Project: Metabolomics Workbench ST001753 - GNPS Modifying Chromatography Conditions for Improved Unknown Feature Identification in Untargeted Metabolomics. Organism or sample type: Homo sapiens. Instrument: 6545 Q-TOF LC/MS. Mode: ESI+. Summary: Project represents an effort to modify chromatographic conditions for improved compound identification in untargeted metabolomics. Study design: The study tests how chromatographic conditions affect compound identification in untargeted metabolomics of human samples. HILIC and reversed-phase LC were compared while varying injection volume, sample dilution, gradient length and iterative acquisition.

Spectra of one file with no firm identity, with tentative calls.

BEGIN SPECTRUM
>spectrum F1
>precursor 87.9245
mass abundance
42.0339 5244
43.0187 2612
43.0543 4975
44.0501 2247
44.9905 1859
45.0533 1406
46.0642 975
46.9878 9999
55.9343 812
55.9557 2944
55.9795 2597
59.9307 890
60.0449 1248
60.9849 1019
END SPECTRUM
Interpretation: Likely inorganic or metal-containing ion. Confidence 0.80.

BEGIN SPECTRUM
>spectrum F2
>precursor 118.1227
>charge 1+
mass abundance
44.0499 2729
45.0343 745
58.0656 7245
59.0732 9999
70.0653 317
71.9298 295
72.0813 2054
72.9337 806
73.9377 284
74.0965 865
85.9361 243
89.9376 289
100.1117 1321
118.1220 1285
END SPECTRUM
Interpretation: Likely N,N-Diethylethanolamine, CCN(CC)CCO (C6H15NO, [M+H]+). Class: Organonitrogen compounds. Confidence 0.79.
Assigned peaks: 118.1220 C6H16NO+ precursor; 100.1117 C6H14N+ (loss of H2O); 74.0965 C4H12N+ (loss of C2H4O); 72.0813 C4H10N+ (loss of C2H6O); 58.0656 C3H8N+ (loss of C3H8O); 45.0343 C2H5O+ (loss of C4H11N); 44.0499 C2H6N+ (loss of C4H10O)
Structure candidates for C6H15NO [M+H]+, most likely first: N,N-Diethylethanolamine, CCN(CC)CCO, p=79%; something else, p=21%

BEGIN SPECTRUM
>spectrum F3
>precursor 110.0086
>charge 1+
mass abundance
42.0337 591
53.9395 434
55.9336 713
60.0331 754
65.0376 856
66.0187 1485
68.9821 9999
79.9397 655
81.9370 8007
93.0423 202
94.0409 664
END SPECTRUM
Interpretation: Likely inorganic or metal-containing ion. Confidence 0.80.

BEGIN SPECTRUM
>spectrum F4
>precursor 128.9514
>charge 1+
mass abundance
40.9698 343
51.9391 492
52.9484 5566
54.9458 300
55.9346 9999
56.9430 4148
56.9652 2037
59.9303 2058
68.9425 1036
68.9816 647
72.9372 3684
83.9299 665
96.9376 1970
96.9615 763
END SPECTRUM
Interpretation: Likely inorganic or metal-containing ion. Confidence 0.80.

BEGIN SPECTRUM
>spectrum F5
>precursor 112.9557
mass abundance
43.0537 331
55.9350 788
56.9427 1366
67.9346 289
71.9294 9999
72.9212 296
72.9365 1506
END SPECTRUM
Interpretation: Likely inorganic or metal-containing ion. Confidence 0.80.

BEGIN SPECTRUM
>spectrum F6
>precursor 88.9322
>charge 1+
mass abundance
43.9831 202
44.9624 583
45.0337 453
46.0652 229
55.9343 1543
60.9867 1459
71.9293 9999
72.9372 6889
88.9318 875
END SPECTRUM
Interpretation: Likely inorganic or metal-containing ion. Confidence 0.80.

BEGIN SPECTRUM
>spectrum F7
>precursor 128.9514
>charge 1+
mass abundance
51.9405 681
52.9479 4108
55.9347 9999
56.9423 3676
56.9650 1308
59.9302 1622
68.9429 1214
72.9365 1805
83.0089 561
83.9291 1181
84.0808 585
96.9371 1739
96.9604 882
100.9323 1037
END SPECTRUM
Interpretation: Likely inorganic or metal-containing ion. Confidence 0.80.

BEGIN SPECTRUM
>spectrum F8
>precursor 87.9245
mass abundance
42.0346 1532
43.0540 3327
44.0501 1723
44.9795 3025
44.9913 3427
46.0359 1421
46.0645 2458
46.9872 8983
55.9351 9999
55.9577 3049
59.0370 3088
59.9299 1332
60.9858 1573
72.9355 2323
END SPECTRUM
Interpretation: Mass differences fit CO to 59.9299.

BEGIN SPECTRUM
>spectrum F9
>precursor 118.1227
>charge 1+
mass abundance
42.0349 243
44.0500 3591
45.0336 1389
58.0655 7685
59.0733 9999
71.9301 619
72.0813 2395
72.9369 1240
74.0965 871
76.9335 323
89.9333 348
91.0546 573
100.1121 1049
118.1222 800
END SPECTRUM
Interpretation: Likely N,N-Diethylethanolamine, CCN(CC)CCO (C6H15NO, [M+H]+). Confidence 0.79.
Assigned peaks: 118.1222 C6H16NO+ precursor; 100.1121 C6H14N+ (loss of H2O); 74.0965 C4H12N+ (loss of C2H4O); 72.0813 C4H10N+ (loss of C2H6O); 58.0655 C3H8N+ (loss of C3H8O); 45.0336 C2H5O+ (loss of C4H11N); 44.0500 C2H6N+ (loss of C4H10O)
Structure candidates for C6H15NO [M+H]+, most likely first: N,N-Diethylethanolamine, CCN(CC)CCO, p=79%; something else, p=21%

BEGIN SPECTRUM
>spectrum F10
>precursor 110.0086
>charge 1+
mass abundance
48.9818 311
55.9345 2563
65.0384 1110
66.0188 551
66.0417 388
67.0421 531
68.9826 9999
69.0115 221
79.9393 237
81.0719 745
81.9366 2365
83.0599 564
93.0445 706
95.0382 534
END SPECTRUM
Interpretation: Likely inorganic or metal-containing ion. Confidence 0.80.

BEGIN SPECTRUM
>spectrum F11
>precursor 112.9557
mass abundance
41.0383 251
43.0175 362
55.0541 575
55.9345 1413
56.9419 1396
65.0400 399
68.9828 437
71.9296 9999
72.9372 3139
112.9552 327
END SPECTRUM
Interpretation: Likely inorganic or metal-containing ion. Confidence 0.80.

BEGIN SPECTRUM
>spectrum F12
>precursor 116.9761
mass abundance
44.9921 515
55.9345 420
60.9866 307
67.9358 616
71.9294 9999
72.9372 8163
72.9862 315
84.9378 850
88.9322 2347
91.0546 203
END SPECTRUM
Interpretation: Likely inorganic or metal-containing ion. Confidence 0.80.

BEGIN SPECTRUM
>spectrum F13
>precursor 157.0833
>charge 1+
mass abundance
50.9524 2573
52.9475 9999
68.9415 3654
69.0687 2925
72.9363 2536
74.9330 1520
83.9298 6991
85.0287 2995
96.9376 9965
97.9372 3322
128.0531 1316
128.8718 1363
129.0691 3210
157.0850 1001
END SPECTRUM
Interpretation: Small ions: 85.0287 C4H5O2+.

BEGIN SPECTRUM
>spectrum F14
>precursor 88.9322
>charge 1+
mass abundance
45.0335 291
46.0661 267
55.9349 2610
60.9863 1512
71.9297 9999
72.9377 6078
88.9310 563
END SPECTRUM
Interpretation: Likely inorganic or metal-containing ion. Confidence 0.80.

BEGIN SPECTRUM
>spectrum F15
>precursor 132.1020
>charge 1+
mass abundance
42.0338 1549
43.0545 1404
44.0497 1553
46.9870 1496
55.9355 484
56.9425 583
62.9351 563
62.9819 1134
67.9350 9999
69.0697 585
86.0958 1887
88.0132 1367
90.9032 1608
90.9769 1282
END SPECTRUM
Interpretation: Best ion formula, uncertain: C6H14NO2+. This spectrum alone may not be enough to confirm it. Much of the strong signal is not assigned to this ion.
